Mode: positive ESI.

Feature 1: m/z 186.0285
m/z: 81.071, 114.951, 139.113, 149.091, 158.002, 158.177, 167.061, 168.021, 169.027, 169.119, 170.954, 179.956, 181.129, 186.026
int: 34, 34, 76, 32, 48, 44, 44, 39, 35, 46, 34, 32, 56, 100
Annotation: Unassigned. RT = 2.4 min

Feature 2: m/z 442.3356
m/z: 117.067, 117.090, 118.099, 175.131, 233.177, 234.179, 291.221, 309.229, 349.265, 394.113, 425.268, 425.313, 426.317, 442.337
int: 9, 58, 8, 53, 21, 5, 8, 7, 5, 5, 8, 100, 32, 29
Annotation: Ion formula probably C21H48NO8+. A better scan would help confirm this. RT = 4.2 min

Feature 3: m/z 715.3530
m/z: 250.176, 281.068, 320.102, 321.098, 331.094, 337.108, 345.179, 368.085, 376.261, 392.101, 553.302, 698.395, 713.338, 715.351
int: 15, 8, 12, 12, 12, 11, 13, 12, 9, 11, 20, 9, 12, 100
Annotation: Neutral losses: C6H10O5 to 553.302. RT = 4.9 min

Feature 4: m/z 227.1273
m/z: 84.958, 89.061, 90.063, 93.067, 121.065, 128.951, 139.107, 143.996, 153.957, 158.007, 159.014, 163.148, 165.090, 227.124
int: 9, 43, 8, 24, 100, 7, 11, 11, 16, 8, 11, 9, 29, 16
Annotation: Ion formula probably C12H19O4+. A better scan would help confirm this. RT = 7.5 min.
Chance of each structure for C12H18O4 [M+H]+: 2-[2-(2-phenoxyethoxy)ethoxy]ethanol, OCCOCCOCCOc1ccccc1, p=14%; 1,4,7,10-tetraoxadispiro[4.0.46.65]hexadec-13-ene, C1=CCCC2(OCCO2)C2(CC1)OCCO2, p=6%; none of these, p=80%

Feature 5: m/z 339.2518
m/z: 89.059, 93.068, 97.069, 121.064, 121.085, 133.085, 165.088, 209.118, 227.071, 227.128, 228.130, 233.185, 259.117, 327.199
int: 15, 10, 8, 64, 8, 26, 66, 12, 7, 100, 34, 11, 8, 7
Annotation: Ion formula probably C20H35O4+. This ion alone may not settle the call. RT = 7.5 min

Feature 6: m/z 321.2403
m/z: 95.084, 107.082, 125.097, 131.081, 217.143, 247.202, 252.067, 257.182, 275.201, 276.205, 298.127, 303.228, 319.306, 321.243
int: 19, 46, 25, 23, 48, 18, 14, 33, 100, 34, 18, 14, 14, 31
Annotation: Neutral losses: H2O to 303.228. Fragments: 275.201 C18H27O2+, 95.084 C7H11+. Ion formula probably C20H33O3+. Much of the strong signal is not assigned to this ion. RT = 7.7 min

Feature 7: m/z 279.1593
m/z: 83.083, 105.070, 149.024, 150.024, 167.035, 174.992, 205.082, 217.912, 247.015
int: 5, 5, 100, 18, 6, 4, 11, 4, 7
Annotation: Ion C16H23O4+, likely [M+H]+ of C16H22O4; structure open. A better scan would help confirm this. RT = 7.8 min.
Chance of each structure for C16H22O4 [M+H]+: Diisobutyl phthalate, CC(C)COC(=O)c1ccccc1C(=O)OCC(C)C, p=6%; Dibutyl phthalate, CCCCOC(=O)c1ccccc1C(=O)OCCCC, p=5%; Octyl hydrogen phthalate, CCCCCCCCOC(=O)c1ccccc1C(=O)O, p=3%; none of these, p=86%

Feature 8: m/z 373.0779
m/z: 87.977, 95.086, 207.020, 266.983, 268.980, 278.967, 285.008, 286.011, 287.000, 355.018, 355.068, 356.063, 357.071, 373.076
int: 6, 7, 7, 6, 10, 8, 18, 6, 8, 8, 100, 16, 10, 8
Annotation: Neutral losses: H2O to 355.068. [M+H]+ of C17H10F6N2O, probably OC(c1ccccn1)c1cc(C(F)(F)F)nc2c(C(F)(F)F)cccc12. RT = 9.3 min.
Chance of each structure for C17H10F6N2O [M+H]+: OC(c1ccccn1)c1cc(C(F)(F)F)nc2c(C(F)(F)F)cccc12, p=72%; none of these, p=28%

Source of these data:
Organism or sample type: Citrus sinensis
Mass spectrometer: maXis 4G
Preparation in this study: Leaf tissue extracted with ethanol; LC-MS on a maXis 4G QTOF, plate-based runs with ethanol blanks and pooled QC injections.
Extract: ethanol
Strain: Valencia orange
Material: leaf
Study: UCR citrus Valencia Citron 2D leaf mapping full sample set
